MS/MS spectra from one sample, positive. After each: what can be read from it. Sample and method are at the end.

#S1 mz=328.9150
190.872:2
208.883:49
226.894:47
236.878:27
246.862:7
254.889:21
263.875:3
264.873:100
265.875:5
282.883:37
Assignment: Likely inorganic or metal-containing ion. Observed at 372 s.

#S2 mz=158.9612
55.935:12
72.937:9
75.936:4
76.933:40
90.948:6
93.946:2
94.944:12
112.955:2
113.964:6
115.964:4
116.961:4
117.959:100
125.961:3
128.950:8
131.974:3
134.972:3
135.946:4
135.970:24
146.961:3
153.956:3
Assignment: Likely inorganic or metal-containing ion. Observed at 385 s.

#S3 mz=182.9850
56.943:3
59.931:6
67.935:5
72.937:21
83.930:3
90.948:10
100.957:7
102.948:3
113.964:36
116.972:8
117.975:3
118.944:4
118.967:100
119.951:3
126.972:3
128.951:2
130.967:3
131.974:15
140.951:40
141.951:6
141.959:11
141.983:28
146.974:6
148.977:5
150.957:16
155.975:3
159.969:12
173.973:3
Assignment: Likely inorganic or metal-containing ion. Observed at 371 s.

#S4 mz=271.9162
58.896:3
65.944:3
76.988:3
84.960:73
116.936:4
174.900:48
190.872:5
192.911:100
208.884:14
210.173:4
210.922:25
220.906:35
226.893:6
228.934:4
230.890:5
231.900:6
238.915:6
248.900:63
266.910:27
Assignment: Likely inorganic or metal-containing ion. Observed at 375 s.

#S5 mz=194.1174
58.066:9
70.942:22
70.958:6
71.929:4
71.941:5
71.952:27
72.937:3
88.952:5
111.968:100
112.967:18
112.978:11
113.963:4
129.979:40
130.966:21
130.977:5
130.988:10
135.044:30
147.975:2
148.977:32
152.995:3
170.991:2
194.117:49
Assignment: Ion C11H16NO2+, likely [M]+ of C11H16NO2; structure open. Some main peaks are unassigned, so the spectrum may be mixed. Observed at 378 s.

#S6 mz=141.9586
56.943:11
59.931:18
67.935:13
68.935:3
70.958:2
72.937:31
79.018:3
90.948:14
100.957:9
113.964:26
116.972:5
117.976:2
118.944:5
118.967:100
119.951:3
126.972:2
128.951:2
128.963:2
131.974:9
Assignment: Likely inorganic or metal-containing ion. Observed at 368 s.

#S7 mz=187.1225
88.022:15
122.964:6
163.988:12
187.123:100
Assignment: Likely inorganic or metal-containing ion. A better scan would help confirm this. Observed at 381 s.

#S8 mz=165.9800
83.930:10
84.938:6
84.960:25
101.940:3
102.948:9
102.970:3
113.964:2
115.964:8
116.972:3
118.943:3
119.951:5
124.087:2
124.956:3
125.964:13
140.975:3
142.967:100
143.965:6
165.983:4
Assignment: Likely inorganic or metal-containing ion. Observed at 372 s.

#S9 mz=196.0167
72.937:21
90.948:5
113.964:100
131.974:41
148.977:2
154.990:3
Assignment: Likely inorganic or metal-containing ion. Observed at 369 s.

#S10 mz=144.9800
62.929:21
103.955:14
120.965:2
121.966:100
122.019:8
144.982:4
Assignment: Likely inorganic or metal-containing ion. Observed at 369 s.

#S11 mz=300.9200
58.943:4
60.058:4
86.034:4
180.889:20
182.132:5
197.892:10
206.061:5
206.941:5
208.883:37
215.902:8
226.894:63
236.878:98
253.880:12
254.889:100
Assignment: Likely inorganic or metal-containing ion. Observed at 372 s.

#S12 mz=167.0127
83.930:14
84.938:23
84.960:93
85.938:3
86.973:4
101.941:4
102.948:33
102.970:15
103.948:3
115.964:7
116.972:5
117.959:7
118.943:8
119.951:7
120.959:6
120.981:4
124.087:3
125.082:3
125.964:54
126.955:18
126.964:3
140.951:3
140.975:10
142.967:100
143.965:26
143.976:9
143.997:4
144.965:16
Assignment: Likely inorganic or metal-containing ion. Observed at 370 s.

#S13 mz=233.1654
84.960:9
148.113:11 C10H14N+
174.129:26 C12H16N+
233.165:100 C14H21N2O+ (precursor)
Assignment: The ion is C14H21N2O+. A better scan would help confirm this. Observed at 373 s.

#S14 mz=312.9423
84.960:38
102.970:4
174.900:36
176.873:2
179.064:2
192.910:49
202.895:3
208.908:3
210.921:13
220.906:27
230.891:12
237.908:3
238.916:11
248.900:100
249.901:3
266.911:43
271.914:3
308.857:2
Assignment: Likely inorganic or metal-containing ion. Observed at 374 s.

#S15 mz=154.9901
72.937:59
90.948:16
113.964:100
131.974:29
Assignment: Likely inorganic or metal-containing ion. Observed at 385 s.

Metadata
Instrument: Q Exactive
Run type: blank
Method: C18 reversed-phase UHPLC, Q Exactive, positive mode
Study: SEED - Rat Cecum
Accession: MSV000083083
